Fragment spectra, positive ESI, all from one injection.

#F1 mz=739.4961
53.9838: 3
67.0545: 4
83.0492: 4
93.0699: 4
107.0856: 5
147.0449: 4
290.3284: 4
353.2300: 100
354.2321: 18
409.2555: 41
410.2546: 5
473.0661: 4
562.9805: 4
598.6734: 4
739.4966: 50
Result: Tentative composition C39H72NaO11+. Confidence 0.66. Retention 362 s.
Fragment ions: 739.4966 C39H72NaO11+ precursor; 409.2555 C21H38NaO6+; 353.2300 C18H34NaO5+; 107.0856 C8H11+; 93.0699 C7H9+; 83.0492 C5H7O+; 67.0545 C5H7+

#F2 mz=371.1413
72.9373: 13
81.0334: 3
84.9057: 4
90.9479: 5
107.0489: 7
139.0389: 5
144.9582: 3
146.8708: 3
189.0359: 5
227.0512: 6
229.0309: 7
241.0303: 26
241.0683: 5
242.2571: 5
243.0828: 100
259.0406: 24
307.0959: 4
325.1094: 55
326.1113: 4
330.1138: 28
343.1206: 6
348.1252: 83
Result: By mass alone: 139.0389 C7H7O3+, 107.0489 C7H7O+. No confident formula. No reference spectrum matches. Retention 394 s.

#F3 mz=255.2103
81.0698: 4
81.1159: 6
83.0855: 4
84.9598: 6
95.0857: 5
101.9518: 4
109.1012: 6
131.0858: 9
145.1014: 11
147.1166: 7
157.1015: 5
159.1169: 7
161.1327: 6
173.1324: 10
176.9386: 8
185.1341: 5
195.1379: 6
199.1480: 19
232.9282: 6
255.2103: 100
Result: [M+H-2H2O]+ of C19H30O2; a weak lead is androst-5-en-3beta,17beta-diol, CC12CCC(O)CC1=CCC1C2CCC2(C)C(O)CCC12 or something close to it. Class: Steroids and steroid derivatives. Confidence 0.53. Retention 395 s.
Fragment ions: 255.2103 C19H27+ precursor; 199.1480 C15H19+; 173.1324 C13H17+; 161.1327 C12H17+; 159.1169 C12H15+; 157.1015 C12H13+; 147.1166 C11H15+; 145.1014 C11H13+; 131.0858 C10H11+; 109.1012 C8H13+; 95.0857 C7H11+; 83.0855 C6H11+; 81.0698 C6H9+
Structure candidates for C19H30O2 [M+H-2H2O]+, most likely first: 0.19 androst-5-en-3beta,17beta-diol, CC12CCC(O)CC1=CCC1C2CCC2(C)C(O)CCC12; 0.13 CC12C=CCC1C1C(O)CC3CC(O)CCC3(C)C1CC2; 0.05 Cetadiol, CC12CCC3C(CC=C4CC(O)CCC43C)C1CC(O)C2; 0.63 something else

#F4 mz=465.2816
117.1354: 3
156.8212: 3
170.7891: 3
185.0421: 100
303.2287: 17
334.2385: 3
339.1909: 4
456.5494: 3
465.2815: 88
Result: Tentative composition C24H42NaO7+. A better scan would help confirm this. Confidence 0.69. Retention 396 s.
Fragment ions: 465.2815 C24H42NaO7+ precursor; 303.2287 C18H32NaO2+; 185.0421 C6H10NaO5+

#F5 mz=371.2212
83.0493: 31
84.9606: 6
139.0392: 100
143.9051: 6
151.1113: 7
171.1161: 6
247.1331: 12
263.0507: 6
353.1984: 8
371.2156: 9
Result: Ranked ion formulas (unconfirmed): C23H31O4+ (63% of fragment height). If C23H31O4+: fragments: 247.1331 C15H19O3+, 171.1161 C13H15+, 151.1113 C10H15O+, 139.0392 C7H7O3+, 83.0493 C5H7O+. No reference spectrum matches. Retention 398 s.

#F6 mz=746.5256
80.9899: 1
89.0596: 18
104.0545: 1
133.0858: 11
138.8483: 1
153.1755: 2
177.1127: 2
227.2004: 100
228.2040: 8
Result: [M+NH4]+ of C36H72O14; probably CCCCCCCCCCCC(=O)OCCOCCOCCOCCOCCOCCOCCOCCOCCOCCOCCOCCO or a near isomer. Class: Fatty Acyls. Confidence 0.71. Retention 401 s.
Fragment ions: 227.2004 C14H27O2+; 133.0858 C6H13O3+; 89.0596 C4H9O2+
Structure candidates for C36H72O14 [M+NH4]+, most likely first: 0.71 CCCCCCCCCCCC(=O)OCCOCCOCCOCCOCCOCCOCCOCCOCCOCCOCCOCCO; 0.29 something else

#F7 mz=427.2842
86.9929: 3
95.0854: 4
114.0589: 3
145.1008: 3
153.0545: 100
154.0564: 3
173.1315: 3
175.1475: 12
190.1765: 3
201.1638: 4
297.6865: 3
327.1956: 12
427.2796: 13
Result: Likely formula C27H38O4 ([M+H]+, ion C27H39O4+). Confidence 0.84. Retention 405 s.
Fragment ions: 427.2796 C27H39O4+ precursor; 327.1956 C21H27O3+; 175.1475 C13H19+; 153.0545 C8H9O3+
Structure candidates for C27H38O4 [M+H]+, most likely first: 0.40 Subglutinol A, C=C1CCC2C3(C)CC(C=C(C)C)OC3CCC2(C)C1Cc1c(O)c(C)c(C)oc1=O; 0.06 C=C1CCC2C(C)(CC(O)C=C(C)C)C3CCC2(C)C1Cc1c(oc(=O)c(C)c1C)O3; 0.54 something else

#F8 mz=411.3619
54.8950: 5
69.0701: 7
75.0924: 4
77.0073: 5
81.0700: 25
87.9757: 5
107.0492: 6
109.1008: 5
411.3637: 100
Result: Tentative composition C29H47O+. Confidence 0.81. Retention 466 s.
Fragment ions: 411.3637 C29H47O+ precursor; 109.1008 C8H13+; 107.0492 C7H7O+; 81.0700 C6H9+; 69.0701 C5H9+
Structure candidates, most likely first: 0.17 CCC(C=CC(C)C1CCC2C3CC(=O)C45CC4CCC5(C)C3CCC12C)C(C)C as [M+H]+; 0.09 CCC(C=CC(C)C1CCC2C3CC(=O)C4=CCCCC4(C)C3CCC12C)C(C)C as [M+H]+; 0.09 Stigmasta-3,5-dien-7-one, CCC(CCC(C)C1CCC2C3C(=O)C=C4C=CCCC4(C)C3CCC12C)C(C)C as [M+H]+; 0.09 7alpha-Hydroxystigmasterol, CCC(C=CC(C)C1CCC2C3C(O)C=C4CC(O)CCC4(C)C3CCC12C)C(C)C as [M+H-H2O]+; 0.06 CCC(CCC(C)C1CCC2C3CC(=O)C4=CC=CCC4(C)C3CCC12C)C(C)C as [M+H]+; 0.50 something else

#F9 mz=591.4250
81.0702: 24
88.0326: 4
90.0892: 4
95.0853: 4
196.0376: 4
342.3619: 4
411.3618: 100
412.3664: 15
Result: Likely formula C35H58O7 ([M+H]+, ion C35H59O7+). Confidence 0.85. Retention 467 s.
Fragment ions: 411.3618 C29H47O+; 81.0702 C6H9+
Structure candidates for C35H58O7 [M+H]+, most likely first: 0.14 CCC(CCC(C)C1CCC2C3C(=O)C=C4CC(OC5OC(CO)C(O)C(O)C5O)CCC4(C)C3CCC12C)C(C)C; 0.86 something else

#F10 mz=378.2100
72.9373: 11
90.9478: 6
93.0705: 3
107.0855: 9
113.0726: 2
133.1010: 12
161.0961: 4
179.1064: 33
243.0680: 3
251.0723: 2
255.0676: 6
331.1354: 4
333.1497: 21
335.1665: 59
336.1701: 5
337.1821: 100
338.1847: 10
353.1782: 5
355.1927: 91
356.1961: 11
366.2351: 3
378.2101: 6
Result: By mass alone: 133.1010 C10H13+, 107.0855 C8H11+. No confident formula. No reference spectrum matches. Retention 503 s.

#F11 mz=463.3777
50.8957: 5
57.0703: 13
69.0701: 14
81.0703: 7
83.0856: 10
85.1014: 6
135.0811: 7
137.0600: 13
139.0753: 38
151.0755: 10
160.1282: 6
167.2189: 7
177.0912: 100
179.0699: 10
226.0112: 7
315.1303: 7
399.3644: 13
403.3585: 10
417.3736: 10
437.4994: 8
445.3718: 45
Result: Likely formula C29H50O4 ([M+H]+, ion C29H51O4+). Confidence 0.83. Retention 512 s.
Fragment ions: 417.3736 C28H49O2+; 403.3585 C27H47O2+; 179.0699 C10H11O3+; 177.0912 C11H13O2+; 151.0755 C9H11O2+; 139.0753 C8H11O2+; 137.0600 C8H9O2+; 135.0811 C9H11O+; 85.1014 C6H13+; 83.0856 C6H11+; 81.0703 C6H9+; 69.0701 C5H9+; 57.0703 C4H9+
Structure candidates for C29H50O4 [M+H]+, most likely first: 0.06 Alpha-Tocospiro A, CC(=O)C1(O)C(C)=C(C)C(=O)C12CCC(C)(CCCC(C)CCCC(C)CCCC(C)C)O2; 0.05 CC(=O)C12OC(C)(CCCC(C)CCCC(C)CCCC(C)C)CCC1(O)C(=O)C(C)=C2C; 0.03 CC1=C(C)C(=O)C2(CCC(C)(O)CCCC(C)CCCC(C)CCCC(C)C)OC2(C)C1=O; 0.86 something else

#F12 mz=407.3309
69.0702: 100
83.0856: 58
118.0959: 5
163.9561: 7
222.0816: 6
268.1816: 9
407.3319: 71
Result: Ranked ion formulas (unconfirmed): C29H43O+ (73% of fragment height). If C29H43O+: fragments: 83.0856 C6H11+, 69.0702 C5H9+. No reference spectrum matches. Retention 589 s.

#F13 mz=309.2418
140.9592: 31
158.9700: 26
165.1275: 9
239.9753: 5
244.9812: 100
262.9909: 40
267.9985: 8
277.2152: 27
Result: Losses from the precursor: CH4O to 277.2152. By mass alone: 165.1275 C11H17O+. No confident formula. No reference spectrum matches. Retention 593 s.

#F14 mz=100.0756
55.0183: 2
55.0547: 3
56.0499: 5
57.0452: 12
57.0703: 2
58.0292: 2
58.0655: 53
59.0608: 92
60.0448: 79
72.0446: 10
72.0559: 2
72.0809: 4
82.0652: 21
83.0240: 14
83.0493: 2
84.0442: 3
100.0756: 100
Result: Likely formula C5H9NO ([M+H]+, ion C5H10NO+). Confidence 0.86. Retention 704 s.
Fragment ions: 100.0756 C5H10NO+ precursor; 82.0652 C5H8N+; 72.0809 C4H10N+; 72.0446 C3H6NO+; 60.0448 C2H6NO+; 58.0655 C3H8N+; 56.0499 C3H6N+
Structure candidates for C5H9NO [M+H]+, most likely first: 0.07 N-[(Z)-prop-1-enyl]acetamide, CC=CNC(C)=O; 0.05 N-prop-1-en-2-ylacetamide, C=C(C)NC(C)=O; 0.88 something else

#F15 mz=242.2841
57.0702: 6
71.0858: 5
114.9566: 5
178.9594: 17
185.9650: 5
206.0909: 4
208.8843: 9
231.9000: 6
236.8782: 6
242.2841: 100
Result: Composition C16H36N+; not identified further. A better scan would help confirm this. Retention 713 s.

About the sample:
Source given for the study: C57BL/6N
Acquired on: Q Exactive
Study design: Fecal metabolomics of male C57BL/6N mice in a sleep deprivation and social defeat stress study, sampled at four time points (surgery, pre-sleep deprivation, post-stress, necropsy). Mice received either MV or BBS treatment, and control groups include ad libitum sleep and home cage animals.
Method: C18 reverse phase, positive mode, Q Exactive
Time: pre sleep deprivation
Extract: methanol-water (1:1)
Latitude and longitude as deposited: 42.06 N, 87.67 W
Material: rodent bedding
Dataset: ONR Primary - Stool
MassIVE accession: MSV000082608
